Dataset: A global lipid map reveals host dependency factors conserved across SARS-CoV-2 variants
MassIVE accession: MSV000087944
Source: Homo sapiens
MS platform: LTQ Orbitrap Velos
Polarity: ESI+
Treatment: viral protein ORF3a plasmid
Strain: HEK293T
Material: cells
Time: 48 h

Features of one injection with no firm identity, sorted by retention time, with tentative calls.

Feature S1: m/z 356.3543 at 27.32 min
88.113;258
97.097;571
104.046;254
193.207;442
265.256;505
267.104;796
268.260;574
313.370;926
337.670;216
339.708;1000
Ion formula C22H46NO2+; adduct and structure open. Much of the strong signal is not assigned to this ion.

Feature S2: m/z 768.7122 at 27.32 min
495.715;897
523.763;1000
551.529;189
Tentative composition C47H94NO6+. Much of the strong signal is not assigned to this ion.

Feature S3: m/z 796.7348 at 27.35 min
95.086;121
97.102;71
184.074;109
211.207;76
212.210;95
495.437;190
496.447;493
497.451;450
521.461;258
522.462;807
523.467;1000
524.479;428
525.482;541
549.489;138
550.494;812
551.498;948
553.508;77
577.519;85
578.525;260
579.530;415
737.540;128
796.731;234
Tentative composition C49H96NO6+. The selected precursor is its M+2 isotope peak.

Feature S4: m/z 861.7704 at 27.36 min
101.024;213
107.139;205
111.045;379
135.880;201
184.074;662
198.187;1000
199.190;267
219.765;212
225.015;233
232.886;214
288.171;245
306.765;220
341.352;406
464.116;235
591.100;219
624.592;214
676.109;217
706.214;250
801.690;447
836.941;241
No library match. No confident formula. Small ions: 111.045 C6H7O2+, 101.024 C4H5O3+.

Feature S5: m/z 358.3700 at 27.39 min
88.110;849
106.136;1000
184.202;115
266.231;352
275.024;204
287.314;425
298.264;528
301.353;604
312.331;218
Tentative composition C22H48NO2+.

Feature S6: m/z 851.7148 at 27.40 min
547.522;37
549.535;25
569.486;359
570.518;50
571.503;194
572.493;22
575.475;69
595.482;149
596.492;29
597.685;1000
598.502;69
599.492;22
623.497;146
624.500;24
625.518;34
Ion formula C53H96NaO6+; adduct and structure open. This scan alone may not settle the call.

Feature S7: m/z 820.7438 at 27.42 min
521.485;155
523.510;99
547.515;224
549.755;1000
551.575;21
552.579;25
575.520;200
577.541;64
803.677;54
Ion formula C51H98NO6+; adduct and structure open. This scan alone may not settle the call. Much of the strong signal is not assigned to this ion.

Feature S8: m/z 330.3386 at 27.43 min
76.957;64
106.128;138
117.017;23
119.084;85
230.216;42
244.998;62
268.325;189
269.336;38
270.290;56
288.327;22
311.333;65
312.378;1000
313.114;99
Tentative composition C20H44NO2+. Much of the strong signal is not assigned to this ion.

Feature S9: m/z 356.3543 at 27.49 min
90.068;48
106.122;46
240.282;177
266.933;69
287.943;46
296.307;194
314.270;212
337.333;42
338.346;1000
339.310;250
Tentative composition C22H46NO2+.

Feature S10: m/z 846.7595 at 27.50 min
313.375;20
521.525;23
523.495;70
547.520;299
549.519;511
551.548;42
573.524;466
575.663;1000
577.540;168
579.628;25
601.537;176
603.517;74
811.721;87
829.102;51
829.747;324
Tentative composition C53H100NO6+.

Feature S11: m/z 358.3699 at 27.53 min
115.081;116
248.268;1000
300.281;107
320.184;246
Ion formula C22H48NO2+; adduct and structure open. Much of the strong signal is not assigned to this ion.

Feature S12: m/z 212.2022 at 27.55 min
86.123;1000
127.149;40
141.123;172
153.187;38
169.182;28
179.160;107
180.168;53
Tentative composition C13H26NO+. Much of the strong signal is not assigned to this ion.

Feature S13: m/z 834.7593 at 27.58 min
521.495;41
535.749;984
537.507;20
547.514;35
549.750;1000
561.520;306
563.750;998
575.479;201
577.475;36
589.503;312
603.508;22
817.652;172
Ion formula C52H100NO6+; adduct and structure open. This scan alone may not settle the call.

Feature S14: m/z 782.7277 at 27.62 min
481.430;73
495.448;200
509.458;989 (C32H61O4+)
523.464;838
537.494;1000
551.508;134 (C35H67O4+)
565.495;147
579.550;31
599.476;23
723.433;126
782.727;28 (C48H96NO6+ (precursor))
Ion formula C48H96NO6+; adduct and structure open. Likely class: Glycerolipids. This scan alone may not settle the call. Estimated probability 0.96.

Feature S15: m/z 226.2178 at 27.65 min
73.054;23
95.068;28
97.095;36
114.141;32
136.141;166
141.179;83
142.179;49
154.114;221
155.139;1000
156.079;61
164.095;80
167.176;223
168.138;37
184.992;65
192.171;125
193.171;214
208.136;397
Tentative composition C14H28NO+. This scan alone may not settle the call. Much of the strong signal is not assigned to this ion.
